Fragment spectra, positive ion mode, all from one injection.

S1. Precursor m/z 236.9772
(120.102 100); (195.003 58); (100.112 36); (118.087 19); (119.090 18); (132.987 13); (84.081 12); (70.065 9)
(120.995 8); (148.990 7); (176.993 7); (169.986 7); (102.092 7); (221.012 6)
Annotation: Unassigned. It comes off at 0.3 min.

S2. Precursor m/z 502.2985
(502.299 100) (C21H40N7O7+ (precursor)); (86.097 54) (C5H12N+); (74.060 37) (C3H8NO+); (175.119 36) (C6H15N4O2+); (70.066 23) (C4H8N+); (158.092 13) (C6H12N3O2+); (187.144 13) (C9H19N2O2+); (72.081 8) (C4H10N+)
(352.161 7); (230.032 7); (372.229 7); (337.202 6)
Annotation: Ion C21H40N7O7+, likely [M+H]+ of C21H39N7O7; structure open. Likely class: Carboxylic acids and derivatives. (p = 0.89). It comes off at 1.5 min.

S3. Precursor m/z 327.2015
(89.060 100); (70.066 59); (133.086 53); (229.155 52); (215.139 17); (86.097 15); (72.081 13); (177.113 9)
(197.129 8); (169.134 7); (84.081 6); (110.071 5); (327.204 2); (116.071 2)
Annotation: Fragments with one fitting formula: 169.134 C9H17N2O+, 133.086 C6H13O3+, 110.071 C5H8N3+, 89.060 C4H9O2+, 86.097 C5H12N+, 84.081 C5H10N+, 72.081 C4H10N+, 70.066 C4H8N+. Commonly read as 133.086 (polyethylene glycol unit), 89.060 (polyethylene glycol unit), 86.097 (leucine or isoleucine immonium), though other structures fit. It comes off at 2.3 min.
